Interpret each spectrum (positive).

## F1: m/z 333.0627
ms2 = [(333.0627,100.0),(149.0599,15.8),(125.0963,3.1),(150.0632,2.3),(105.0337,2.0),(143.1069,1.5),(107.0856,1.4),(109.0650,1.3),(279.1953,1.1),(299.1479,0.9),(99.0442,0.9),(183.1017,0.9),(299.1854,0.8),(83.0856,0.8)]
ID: Tentatively Sulfadimethoxine, COc1cc(NS(=O)(=O)c2ccc(N)cc2)nc(OC)n1 (C12H14N4O4S, [M+Na]+). Class: Benzene and substituted derivatives. Another ion of the same compound would help confirm this. (p = 0.64). Retention time: 155 s.
Peak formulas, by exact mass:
83.0856 C6H11+
99.0442 C5H7O2+
105.0337 C7H5O+
107.0856 C8H11+
109.0650 C7H9O+
125.0963 C8H13O+
149.0599 C9H9O2+ (C3H5N4NaO2S lost)
333.0627 C12H14N4NaO4S+ precursor

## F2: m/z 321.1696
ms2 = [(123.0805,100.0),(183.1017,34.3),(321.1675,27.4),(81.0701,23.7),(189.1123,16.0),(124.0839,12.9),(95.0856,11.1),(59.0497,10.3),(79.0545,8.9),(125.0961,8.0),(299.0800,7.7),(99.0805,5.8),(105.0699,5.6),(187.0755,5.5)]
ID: Ion formula probably C18H25O5+. This scan alone may not settle the call. (p = 0.83). Retention time: 155 s.
Peak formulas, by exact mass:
59.0497 C3H7O+
79.0545 C6H7+
81.0701 C6H9+
95.0856 C7H11+
99.0805 C6H11O+
105.0699 C8H9+
123.0805 C8H11O+ (C10H14O4 lost)
125.0961 C8H13O+ (C10H12O4 lost)
183.1017 C10H15O3+ (C8H10O2 lost)
187.0755 C12H11O2+ (C6H14O3 lost)
189.1123 C9H17O4+ (C9H8O lost)
321.1675 C18H25O5+ precursor

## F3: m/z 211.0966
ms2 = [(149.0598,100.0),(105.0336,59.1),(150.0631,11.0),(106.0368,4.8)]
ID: [M+H]+ of C11H14O4; a weak lead is 2-(2-Hydroxyethoxy)ethyl benzoate, O=C(OCCOCCO)c1ccccc1 or something close to it. Class: Benzene and substituted derivatives. (p = 0.52). Retention time: 156 s.
Possible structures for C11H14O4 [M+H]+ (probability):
2-(2-Hydroxyethoxy)ethyl benzoate, O=C(OCCOCCO)c1ccccc1 0.44
none of these 0.56
Peak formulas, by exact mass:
105.0336 C7H5O+ (C4H10O3 lost)
149.0598 C9H9O2+ (C2H6O2 lost)

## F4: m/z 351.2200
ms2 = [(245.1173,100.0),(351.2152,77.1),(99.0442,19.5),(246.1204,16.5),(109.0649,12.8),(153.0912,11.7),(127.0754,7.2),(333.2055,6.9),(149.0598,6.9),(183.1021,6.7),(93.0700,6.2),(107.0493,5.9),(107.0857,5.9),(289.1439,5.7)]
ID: By mass alone: 107.0857 C8H11+, 93.0700 C7H9+. Retention time: 156 s.

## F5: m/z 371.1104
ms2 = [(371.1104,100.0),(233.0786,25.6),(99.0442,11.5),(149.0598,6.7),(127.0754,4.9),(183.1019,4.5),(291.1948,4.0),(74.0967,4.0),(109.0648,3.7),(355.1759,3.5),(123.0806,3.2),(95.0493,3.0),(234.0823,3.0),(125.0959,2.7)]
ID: Ion C18H20NaO7+, likely [M+Na]+ of C18H20O7; structure open. (p = 0.78). Retention time: 156 s.
Peak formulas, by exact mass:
95.0493 C6H7O+
99.0442 C5H7O2+
109.0648 C7H9O+
123.0806 C8H11O+
125.0959 C8H13O+
127.0754 C7H11O2+
149.0598 C9H9O2+
183.1019 C10H15O3+ (C8H5NaO4 lost)
233.0786 C11H14NaO4+ (C7H6O3 lost)
371.1104 C18H20NaO7+ precursor

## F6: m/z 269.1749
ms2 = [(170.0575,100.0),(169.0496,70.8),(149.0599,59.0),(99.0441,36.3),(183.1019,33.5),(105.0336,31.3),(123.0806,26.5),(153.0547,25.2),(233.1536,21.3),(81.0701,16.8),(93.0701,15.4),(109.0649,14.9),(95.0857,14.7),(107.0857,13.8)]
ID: Composition C15H25O4+; not identified further. This scan alone may not settle the call. (p = 0.91). Retention time: 157 s.
Peak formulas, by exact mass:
81.0701 C6H9+ (C9H16O4 lost)
93.0701 C7H9+ (C8H16O4 lost)
95.0857 C7H11+ (C8H14O4 lost)
99.0441 C5H7O2+ (C10H18O2 lost)
105.0336 C7H5O+ (C8H20O3 lost)
107.0857 C8H11+ (C7H14O4 lost)
109.0649 C7H9O+ (C8H16O3 lost)
123.0806 C8H11O+ (C7H14O3 lost)
153.0547 C8H9O3+ (C7H16O lost)
169.0496 C8H9O4+ (C7H16 lost)
170.0575 C8H10O4+•
183.1019 C10H15O3+ (C5H10O lost)
233.1536 C15H21O2+ (2 H2O lost)

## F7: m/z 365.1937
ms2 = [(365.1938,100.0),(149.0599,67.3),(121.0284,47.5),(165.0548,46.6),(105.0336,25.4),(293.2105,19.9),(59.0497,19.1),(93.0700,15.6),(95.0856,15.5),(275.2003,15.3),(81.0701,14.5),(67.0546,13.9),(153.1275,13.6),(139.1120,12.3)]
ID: Ion formula probably C18H30NaO6+. This scan alone may not settle the call. (p = 0.56). Retention time: 157 s.
Peak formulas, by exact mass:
59.0497 C3H7O+
67.0546 C5H7+
81.0701 C6H9+
93.0700 C7H9+
95.0856 C7H11+
105.0336 C7H5O+
121.0284 C7H5O2+
139.1120 C9H15O+
149.0599 C9H9O2+
153.1275 C10H17O+
165.0548 C9H9O3+
365.1938 C18H30NaO6+ precursor

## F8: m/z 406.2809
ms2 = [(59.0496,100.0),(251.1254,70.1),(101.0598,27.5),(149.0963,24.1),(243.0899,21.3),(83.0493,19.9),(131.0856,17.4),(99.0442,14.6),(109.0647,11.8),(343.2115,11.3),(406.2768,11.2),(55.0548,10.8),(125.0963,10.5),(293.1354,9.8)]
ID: Ion C20H40NO7+, likely [M+NH4]+ of C20H36O7; structure open. This scan alone may not settle the call. (p = 0.75). Retention time: 157 s.
Peak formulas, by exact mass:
55.0548 C4H7+
59.0496 C3H7O+
83.0493 C5H7O+
99.0442 C5H7O2+
101.0598 C5H9O2+
109.0647 C7H9O+
125.0963 C8H13O+
131.0856 C10H11+
149.0963 C10H13O+
343.2115 C18H31O6+ (C2H9NO lost)
406.2768 C20H40NO7+ precursor

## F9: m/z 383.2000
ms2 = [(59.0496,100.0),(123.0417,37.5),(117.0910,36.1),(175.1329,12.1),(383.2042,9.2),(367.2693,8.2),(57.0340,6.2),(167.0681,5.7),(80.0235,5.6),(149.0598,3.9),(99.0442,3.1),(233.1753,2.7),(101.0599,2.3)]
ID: By mass alone: 80.0235 C3H2N3+, 59.0496 C3H7O+, 57.0340 C3H5O+. Retention time: 158 s.

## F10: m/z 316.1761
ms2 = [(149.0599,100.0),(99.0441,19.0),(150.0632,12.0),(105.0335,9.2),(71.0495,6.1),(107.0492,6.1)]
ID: [M+NH4]+ of C15H22O6, probably 2-[2-[2-(2-hydroxyethoxy)ethoxy]ethoxy]ethyl benzoate, O=C(OCCOCCOCCOCCO)c1ccccc1. (p = 0.74). Retention time: 158 s.
Possible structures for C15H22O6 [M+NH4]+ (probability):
2-[2-[2-(2-hydroxyethoxy)ethoxy]ethoxy]ethyl benzoate, O=C(OCCOCCOCCOCCO)c1ccccc1 0.74
none of these 0.26
Peak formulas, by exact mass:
71.0495 C4H7O+
99.0441 C5H7O2+
105.0335 C7H5O+ benzoyl
107.0492 C7H7O+
149.0599 C9H9O2+ (C6H17NO4 lost)

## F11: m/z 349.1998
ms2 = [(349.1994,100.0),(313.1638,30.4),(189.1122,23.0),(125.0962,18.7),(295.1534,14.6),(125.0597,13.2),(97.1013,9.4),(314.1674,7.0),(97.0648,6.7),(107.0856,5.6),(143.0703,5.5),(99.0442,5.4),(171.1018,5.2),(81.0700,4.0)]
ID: Ion formula probably C18H30NaO5+. Another ion of the same compound would help confirm this. (p = 0.74). Retention time: 158 s.
Peak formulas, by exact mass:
81.0700 C6H9+
97.0648 C6H9O+
97.1013 C7H13+
99.0442 C5H7O2+
107.0856 C8H11+
125.0597 C7H9O2+
125.0962 C8H13O+
143.0703 C7H11O3+
171.1018 C9H15O3+ (C9H15NaO2 lost)
189.1122 C9H17O4+ (C9H13NaO lost)
349.1994 C18H30NaO5+ precursor

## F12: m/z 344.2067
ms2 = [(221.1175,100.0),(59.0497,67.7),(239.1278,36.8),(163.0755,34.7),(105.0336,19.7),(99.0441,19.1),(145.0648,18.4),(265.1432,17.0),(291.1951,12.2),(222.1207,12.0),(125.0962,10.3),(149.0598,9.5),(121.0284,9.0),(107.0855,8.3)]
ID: Ion C17H30NO6+, likely [M+NH4]+ of C17H26O6; structure open. This scan alone may not settle the call. (p = 0.84). Retention time: 158 s.
Peak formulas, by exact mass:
59.0497 C3H7O+
99.0441 C5H7O2+
105.0336 C7H5O+
107.0855 C8H11+
121.0284 C7H5O2+
125.0962 C8H13O+
145.0648 C10H9O+ (C7H21NO5 lost)
149.0598 C9H9O2+ (C8H21NO4 lost)
163.0755 C10H11O2+ (C7H19NO4 lost)
239.1278 C13H19O4+ (C4H11NO2 lost)
265.1432 C15H21O4+ (C2H9NO2 lost)

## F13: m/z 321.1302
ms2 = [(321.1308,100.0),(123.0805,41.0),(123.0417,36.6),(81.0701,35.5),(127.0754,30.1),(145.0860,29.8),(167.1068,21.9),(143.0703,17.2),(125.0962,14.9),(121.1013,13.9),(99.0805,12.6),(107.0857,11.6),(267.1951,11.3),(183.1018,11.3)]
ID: Ion C15H22NaO6+, likely [M+Na]+ of C15H22O6; structure open. (p = 0.76). Retention time: 158 s.
Peak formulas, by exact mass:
81.0701 C6H9+
99.0805 C6H11O+
107.0857 C8H11+
121.1013 C9H13+
123.0417 C5H8NaO2+ (C10H14O4 lost)
123.0805 C8H11O+ (C7H11NaO5 lost)
125.0962 C8H13O+ (C7H9NaO5 lost)
127.0754 C7H11O2+ (C8H11NaO4 lost)
143.0703 C7H11O3+ (C8H11NaO3 lost)
145.0860 C7H13O3+ (C8H9NaO3 lost)
167.1068 C10H15O2+ (C5H7NaO4 lost)
183.1018 C10H15O3+ (C5H7NaO3 lost)
321.1308 C15H22NaO6+ precursor

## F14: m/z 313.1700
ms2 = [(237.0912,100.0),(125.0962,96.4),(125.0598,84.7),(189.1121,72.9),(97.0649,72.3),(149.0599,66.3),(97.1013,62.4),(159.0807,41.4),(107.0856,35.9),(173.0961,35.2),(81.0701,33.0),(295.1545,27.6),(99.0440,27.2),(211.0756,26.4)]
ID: By mass alone: 107.0856 C8H11+, 97.1013 C7H13+, 81.0701 C6H9+. Retention time: 159 s.

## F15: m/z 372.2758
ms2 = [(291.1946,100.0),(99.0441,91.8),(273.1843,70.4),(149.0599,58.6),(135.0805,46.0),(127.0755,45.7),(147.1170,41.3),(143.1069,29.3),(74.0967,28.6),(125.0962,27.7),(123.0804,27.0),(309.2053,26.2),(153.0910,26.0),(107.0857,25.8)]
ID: Ion formula probably C20H38NO5+. This scan alone may not settle the call. (p = 0.81). Retention time: 159 s.
Peak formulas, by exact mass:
99.0441 C5H7O2+
107.0857 C8H11+
123.0804 C8H11O+
125.0962 C8H13O+
127.0755 C7H11O2+
135.0805 C9H11O+
143.1069 C8H15O2+
147.1170 C11H15+
149.0599 C9H9O2+
153.0910 C9H13O2+
273.1843 C18H25O2+ (C2H13NO3 lost)
291.1946 C18H27O3+ (C2H11NO2 lost)
309.2053 C18H29O4+ (C2H9NO lost)

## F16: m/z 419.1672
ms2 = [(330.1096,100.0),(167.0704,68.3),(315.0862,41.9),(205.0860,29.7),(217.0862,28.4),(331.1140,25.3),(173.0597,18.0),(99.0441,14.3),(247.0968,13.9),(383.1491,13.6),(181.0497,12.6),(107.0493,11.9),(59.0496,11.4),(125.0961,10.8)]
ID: Tentatively syringaresinol, COc1cc(C2OCC3C(c4cc(OC)c(O)c(OC)c4)OCC23)cc(OC)c1O (C22H26O8, [M+H]+). (p = 0.58). Retention time: 159 s.
Possible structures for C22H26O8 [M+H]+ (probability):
syringaresinol, COc1cc(C2OCC3C(c4cc(OC)c(O)c(OC)c4)OCC23)cc(OC)c1O 0.58
COc1cc(O)cc(OC)c1C1OCC2C(c3c(OC)cc(O)cc3OC)OCC12 0.03
none of these 0.39
Peak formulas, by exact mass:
59.0496 C3H7O+
99.0441 C5H7O2+
107.0493 C7H7O+
125.0961 C8H13O+
167.0704 C9H11O3+
173.0597 C11H9O2+
181.0497 C9H9O4+
205.0860 C12H13O3+
217.0862 C13H13O3+
247.0968 C14H15O4+ (C8H12O4 lost)
315.0862 C17H15O6+ (C5H12O2 lost)
330.1096 C18H18O6+•
383.1491 C22H23O6+ (2 H2O lost)

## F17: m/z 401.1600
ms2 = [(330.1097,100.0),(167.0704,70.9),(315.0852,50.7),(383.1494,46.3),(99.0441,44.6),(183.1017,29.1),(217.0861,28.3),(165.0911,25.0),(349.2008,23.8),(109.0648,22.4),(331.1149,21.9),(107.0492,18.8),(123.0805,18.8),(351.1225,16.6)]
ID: [M+H-H2O]+ of C22H26O8; a weak lead is syringaresinol, COc1cc(C2OCC3C(c4cc(OC)c(O)c(OC)c4)OCC23)cc(OC)c1O or something close to it. Another ion of the same compound would help confirm this. (p = 0.56). Retention time: 159 s.
Peak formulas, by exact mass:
99.0441 C5H7O2+
107.0492 C7H7O+
109.0648 C7H9O+
123.0805 C8H11O+
165.0911 C10H13O2+
167.0704 C9H11O3+
183.1017 C10H15O3+
217.0861 C13H13O3+ (C9H12O4 lost)
315.0852 C17H15O6+ (C5H10O lost)
330.1097 C18H18O6+•
351.1225 C21H19O5+ (CH6O2 lost)
383.1494 C22H23O6+ (H2O lost)

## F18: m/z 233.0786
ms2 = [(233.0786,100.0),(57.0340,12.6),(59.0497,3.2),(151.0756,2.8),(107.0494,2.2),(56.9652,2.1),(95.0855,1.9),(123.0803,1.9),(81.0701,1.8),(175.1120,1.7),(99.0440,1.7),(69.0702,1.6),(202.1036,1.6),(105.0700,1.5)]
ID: Ion C11H14NaO4+, likely [M+Na]+ of C11H14O4; structure open. (p = 0.73). Retention time: 160 s.
Possible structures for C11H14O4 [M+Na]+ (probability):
COc1ccc(CCC(=O)O)cc1OC 0.08
CC12C(=O)OC(=O)C1(C)C1CCCC2O1 0.03
none of these 0.89
Peak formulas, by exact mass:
57.0340 C3H5O+ (C8H9NaO3 lost)
59.0497 C3H7O+ (C8H7NaO3 lost)
69.0702 C5H9+ (C6H5NaO4 lost)
81.0701 C6H9+ (C5H5NaO4 lost)
95.0855 C7H11+ (C4H3NaO4 lost)
99.0440 C5H7O2+ (C6H7NaO2 lost)
105.0700 C8H9+ (C3H5NaO4 lost)
107.0494 C7H7O+ (C4H7NaO3 lost)
123.0803 C8H11O+ (C3H3NaO3 lost)
151.0756 C9H11O2+ (C2H3NaO2 lost)
233.0786 C11H14NaO4+ precursor

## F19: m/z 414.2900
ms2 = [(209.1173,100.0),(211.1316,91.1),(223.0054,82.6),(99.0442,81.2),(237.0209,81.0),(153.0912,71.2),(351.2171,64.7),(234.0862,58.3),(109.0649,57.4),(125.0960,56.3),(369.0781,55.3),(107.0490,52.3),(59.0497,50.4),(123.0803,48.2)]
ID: By mass alone: 59.0497 C3H7O+. Retention time: 160 s.

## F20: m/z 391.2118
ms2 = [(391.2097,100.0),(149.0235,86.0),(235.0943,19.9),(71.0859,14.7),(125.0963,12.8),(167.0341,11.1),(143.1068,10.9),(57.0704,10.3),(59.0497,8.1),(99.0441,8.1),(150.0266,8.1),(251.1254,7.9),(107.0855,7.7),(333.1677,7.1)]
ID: Ion C20H32NaO6+, likely [M+Na]+ of C20H32O6; structure open. (p = 0.72). Retention time: 161 s.
Peak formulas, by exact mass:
57.0704 C4H9+
59.0497 C3H7O+
71.0859 C5H11+
99.0441 C5H7O2+
107.0855 C8H11+
125.0963 C8H13O+
143.1068 C8H15O2+
149.0235 C8H5O3+
167.0341 C8H7O4+
235.0943 C11H16NaO4+ (C9H16O2 lost)
251.1254 C12H20NaO4+ (C8H12O2 lost)
391.2097 C20H32NaO6+ precursor

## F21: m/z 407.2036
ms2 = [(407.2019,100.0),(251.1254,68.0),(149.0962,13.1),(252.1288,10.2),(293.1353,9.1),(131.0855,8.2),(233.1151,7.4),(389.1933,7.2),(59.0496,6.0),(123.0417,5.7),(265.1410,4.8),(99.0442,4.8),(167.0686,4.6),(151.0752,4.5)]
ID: Ion formula probably C20H32NaO7+. This scan alone may not settle the call. (p = 0.72). Retention time: 161 s.
Peak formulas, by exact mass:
59.0496 C3H7O+
99.0442 C5H7O2+
123.0417 C5H8NaO2+
131.0855 C10H11+
149.0962 C10H13O+
151.0752 C9H11O2+
167.0686 C7H12NaO3+
233.1151 C12H18NaO3+ (C8H14O4 lost)
251.1254 C12H20NaO4+ (C8H12O3 lost)
265.1410 C13H22NaO4+ (C7H10O3 lost)
293.1353 C14H22NaO5+ (C6H10O2 lost)
389.1933 C20H30NaO6+ (H2O lost)
407.2019 C20H32NaO7+ precursor

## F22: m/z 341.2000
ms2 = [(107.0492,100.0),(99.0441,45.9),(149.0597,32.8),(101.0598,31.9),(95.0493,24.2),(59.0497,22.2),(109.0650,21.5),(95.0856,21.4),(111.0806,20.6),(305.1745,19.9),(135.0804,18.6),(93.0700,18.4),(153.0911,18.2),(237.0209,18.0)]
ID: By mass alone: 95.0856 C7H11+, 93.0700 C7H9+, 59.0497 C3H7O+. Retention time: 162 s.

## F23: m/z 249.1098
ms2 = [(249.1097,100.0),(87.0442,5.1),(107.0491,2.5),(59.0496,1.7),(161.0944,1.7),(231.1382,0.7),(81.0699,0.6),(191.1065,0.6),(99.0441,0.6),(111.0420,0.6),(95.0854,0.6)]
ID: Ion C12H18NaO4+, likely [M+Na]+ of C12H18O4; structure open. (p = 0.89). Retention time: 162 s.
Peak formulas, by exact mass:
59.0496 C3H7O+ (C9H11NaO3 lost)
81.0699 C6H9+ (C6H9NaO4 lost)
87.0442 C4H7O2+ (C8H11NaO2 lost)
95.0854 C7H11+ (C5H7NaO4 lost)
99.0441 C5H7O2+ (C7H11NaO2 lost)
107.0491 C7H7O+ (C5H11NaO3 lost)
111.0420 C4H8NaO2+ (C8H10O2 lost)
161.0944 C9H14NaO+ (C3H4O3 lost)
191.1065 C12H15O2+ (H3NaO2 lost)
249.1097 C12H18NaO4+ precursor

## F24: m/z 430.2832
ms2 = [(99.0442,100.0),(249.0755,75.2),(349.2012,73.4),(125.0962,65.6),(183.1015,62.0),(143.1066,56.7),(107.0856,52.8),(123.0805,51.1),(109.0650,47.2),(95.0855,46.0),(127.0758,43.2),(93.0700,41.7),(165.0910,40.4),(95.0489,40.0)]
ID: Ion C22H40NO7+, likely [M+NH4]+ of C22H36O7; structure open. This scan alone may not settle the call. (p = 0.71). Retention time: 164 s.
Peak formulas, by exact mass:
93.0700 C7H9+
95.0489 C6H7O+
95.0855 C7H11+
99.0442 C5H7O2+
107.0856 C8H11+
109.0650 C7H9O+
123.0805 C8H11O+
125.0962 C8H13O+
127.0758 C7H11O2+
143.1066 C8H15O2+
165.0910 C10H13O2+
183.1015 C10H15O3+
349.2012 C20H29O5+ (C2H11NO2 lost)

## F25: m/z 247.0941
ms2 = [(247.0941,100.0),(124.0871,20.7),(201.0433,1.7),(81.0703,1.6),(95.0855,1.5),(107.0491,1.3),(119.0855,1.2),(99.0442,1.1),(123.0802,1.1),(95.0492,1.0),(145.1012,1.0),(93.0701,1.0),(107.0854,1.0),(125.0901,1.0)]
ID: Ion formula probably C12H16NaO4+. Retention time: 164 s.

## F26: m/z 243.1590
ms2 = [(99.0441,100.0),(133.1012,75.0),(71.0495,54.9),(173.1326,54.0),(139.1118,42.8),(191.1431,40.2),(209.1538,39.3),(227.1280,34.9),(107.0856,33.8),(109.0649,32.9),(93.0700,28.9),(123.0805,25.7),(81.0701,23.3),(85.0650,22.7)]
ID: Ion C13H23O4+, likely [M+H]+ of C13H22O4; structure open. (p = 0.89). Retention time: 164 s.
Peak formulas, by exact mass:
71.0495 C4H7O+ (C9H16O3 lost)
81.0701 C6H9+ (C7H14O4 lost)
85.0650 C5H9O+ (C8H14O3 lost)
93.0700 C7H9+ (C6H14O4 lost)
99.0441 C5H7O2+ (C8H16O2 lost)
107.0856 C8H11+ (C5H12O4 lost)
109.0649 C7H9O+ (C6H14O3 lost)
123.0805 C8H11O+ (C5H12O3 lost)
133.1012 C10H13+ (C3H10O4 lost)
139.1118 C9H15O+ (C4H8O3 lost)
227.1280 C12H19O4+ (CH4 lost)

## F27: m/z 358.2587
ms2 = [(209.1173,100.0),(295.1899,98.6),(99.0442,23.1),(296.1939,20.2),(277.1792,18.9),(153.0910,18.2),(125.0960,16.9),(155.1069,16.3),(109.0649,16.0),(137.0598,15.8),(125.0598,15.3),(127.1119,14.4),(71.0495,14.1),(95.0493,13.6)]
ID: Ion C19H36NO5+, likely [M+NH4]+ of C19H32O5; structure open. This scan alone may not settle the call. (p = 0.81). Retention time: 164 s.
Peak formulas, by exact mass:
71.0495 C4H7O+
95.0493 C6H7O+
99.0442 C5H7O2+
109.0649 C7H9O+
125.0598 C7H9O2+
125.0960 C8H13O+
127.1119 C8H15O+
137.0598 C8H9O2+
153.0910 C9H13O2+
155.1069 C9H15O2+
277.1792 C17H25O3+ (C2H11NO2 lost)
295.1899 C17H27O4+ (C2H9NO lost)

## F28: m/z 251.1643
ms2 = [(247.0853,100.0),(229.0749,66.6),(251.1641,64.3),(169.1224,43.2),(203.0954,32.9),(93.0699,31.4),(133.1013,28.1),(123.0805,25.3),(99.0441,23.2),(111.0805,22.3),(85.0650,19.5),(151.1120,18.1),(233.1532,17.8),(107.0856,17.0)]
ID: Ion formula probably C15H23O3+. (p = 0.86). Retention time: 166 s.
Peak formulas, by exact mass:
85.0650 C5H9O+ (C10H14O2 lost)
93.0699 C7H9+ (C8H14O3 lost)
99.0441 C5H7O2+ (C10H16O lost)
107.0856 C8H11+ (C7H12O3 lost)
111.0805 C7H11O+ (C8H12O2 lost)
123.0805 C8H11O+ (C7H12O2 lost)
133.1013 C10H13+ (C5H10O3 lost)
151.1120 C10H15O+ (C5H8O2 lost)
169.1224 C10H17O2+ (C5H6O lost)
233.1532 C15H21O2+ (H2O lost)
251.1641 C15H23O3+ precursor

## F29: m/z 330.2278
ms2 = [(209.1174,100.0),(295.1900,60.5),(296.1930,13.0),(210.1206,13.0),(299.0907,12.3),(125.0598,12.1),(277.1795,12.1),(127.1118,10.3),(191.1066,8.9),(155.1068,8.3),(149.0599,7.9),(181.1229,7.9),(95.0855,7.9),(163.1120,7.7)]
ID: Ion C17H32NO5+, likely [M+NH4]+ of C17H28O5; structure open. Much of the strong signal is not assigned to this ion. Retention time: 166 s.

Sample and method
Organism: Homo sapiens
Acquired on: Q Exactive
Study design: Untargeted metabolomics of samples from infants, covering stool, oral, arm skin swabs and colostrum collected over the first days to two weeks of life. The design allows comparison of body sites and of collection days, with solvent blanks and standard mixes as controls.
Extract: ethanol-water (9:1)
Method: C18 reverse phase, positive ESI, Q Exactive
Time: day 3
Material: arm skin swab
